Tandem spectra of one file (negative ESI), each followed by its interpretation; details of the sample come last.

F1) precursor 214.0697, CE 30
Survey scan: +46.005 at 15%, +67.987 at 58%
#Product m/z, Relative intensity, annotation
153.041, 100, 
61.991, 35, 
99.009, 30, C4H3O3- (C5H9NO2 lost)
130.065, 27, 
42.000, 27, CNO- (C8H12O4 lost)
44.019, 24, 
171.056, 23, 
156.067, 22, C7H10NO3- (C2H2O2 lost)
124.038, 7, 
-> Best ion formula, uncertain: C9H12NO5-. This ion alone may not settle the call. (p = 0.67). Retention time: 1.2 min.

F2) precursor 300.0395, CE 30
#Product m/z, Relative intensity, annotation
129.019, 100, C5H5O4- (C3H9NO5S lost)
300.036, 91, C8H14NO9S- (precursor)
198.992, 60, C4H7O7S- (C4H7NO2 lost)
138.972, 50, C2H3O5S- (C6H11NO4 lost)
57.034, 40, C3H5O-
60.976, 30, CHOS-
180.985, 26, 
85.027, 22, 
112.038, 20, C5H6NO2- (C3H8O7S lost)
96.966, 19, 
41.999, 9, CNO-
65.998, 8, C3NO-
67.019, 4, 
61.993, 4, 
-> Tentatively N-Acetylglucosamine 6-sulfate, CC(=O)NC1C(O)OC(COS(=O)(=O)O)C(O)C1O (C8H15NO9S, [M-H]-). Class: Organooxygen compounds. A better scan would help confirm this. (p = 0.62). Retention time: 1.2 min.
Chance of each structure for C8H15NO9S [M-H]-: N-Acetylglucosamine 6-sulfate, CC(=O)NC1C(O)OC(COS(=O)(=O)O)C(O)C1O 0.62; something else 0.38

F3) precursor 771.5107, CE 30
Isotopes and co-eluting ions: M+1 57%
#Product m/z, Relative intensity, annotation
771.517, 100, C42H76O10P- (precursor)
535.306, 22, C26H48O9P-
765.478, 21, 
253.214, 2, C16H29O2-
307.263, 2, C20H35O2-
536.311, 1, 
517.287, 1, C26H46O8P-
697.498, 1, 
535.351, 1, 
-> Ion C42H76O10P-, likely [M-H]- of C42H77O10P; structure open. Class: Glycerophospholipids. A better scan would help confirm this. (p = 0.82). Retention time: 1.2 min.

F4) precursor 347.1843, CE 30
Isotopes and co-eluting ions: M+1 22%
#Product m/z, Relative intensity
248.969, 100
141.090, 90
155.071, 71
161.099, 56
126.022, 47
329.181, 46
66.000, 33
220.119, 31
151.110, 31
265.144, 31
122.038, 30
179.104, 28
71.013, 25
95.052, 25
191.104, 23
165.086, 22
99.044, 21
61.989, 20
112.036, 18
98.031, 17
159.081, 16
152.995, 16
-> Ion formula C20H27O5-; adduct and structure open. A better scan would help confirm this. Much of the strong signal is not assigned to this ion. Retention time: 1.3 min.

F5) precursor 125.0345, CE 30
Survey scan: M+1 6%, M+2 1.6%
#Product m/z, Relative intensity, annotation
42.000, 100, CNO- (C4H5NO lost)
-> Ion formula C5H5N2O2-; adduct and structure open. A better scan would help confirm this. (p = 0.91). Retention time: 1.3 min.
Chance of each structure for C5H6N2O2 [M-H]-: Thymine, Cc1cnc(O)nc1O 0.17; something else 0.83

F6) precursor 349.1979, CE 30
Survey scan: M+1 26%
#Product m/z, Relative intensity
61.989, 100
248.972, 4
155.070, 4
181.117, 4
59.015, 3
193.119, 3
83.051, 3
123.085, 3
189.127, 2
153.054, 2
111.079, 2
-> Best ion formula, uncertain: C20H29O5-. A better scan would help confirm this. Much of the strong signal is not assigned to this ion. Retention time: 1.3 min.

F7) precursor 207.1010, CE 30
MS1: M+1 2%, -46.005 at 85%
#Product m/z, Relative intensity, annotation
59.015, 100, C2H3O2- (C10H12O lost)
44.999, 69, CHO2- (C11H14O lost)
41.999, 44, 
125.035, 37, 
105.000, 14, 
103.957, 14, 
71.017, 12, 
43.019, 9, C2H3O- (C10H12O2 lost)
79.956, 8, 
41.003, 6, C2HO- (C10H14O2 lost)
-> Best ion formula, uncertain: C12H15O3-. A better scan would help confirm this. (p = 0.72). Retention time: 1.3 min.

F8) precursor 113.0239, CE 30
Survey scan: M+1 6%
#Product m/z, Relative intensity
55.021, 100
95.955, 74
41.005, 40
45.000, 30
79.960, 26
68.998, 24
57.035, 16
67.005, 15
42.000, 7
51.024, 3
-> Ion formula C5H5O3-; adduct and structure open. A better scan would help confirm this. Much of the strong signal is not assigned to this ion. Retention time: 1.4 min.

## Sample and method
Species named by the depositors: Galaxea fascicularis, Clavularia inflata
Instrument: ABI Sciex 6600 TripleTOF
Method: HILIC, negative mode
Treatment: control (27 °C)
Material: whole coral holobiont
Time: 72 h
Project: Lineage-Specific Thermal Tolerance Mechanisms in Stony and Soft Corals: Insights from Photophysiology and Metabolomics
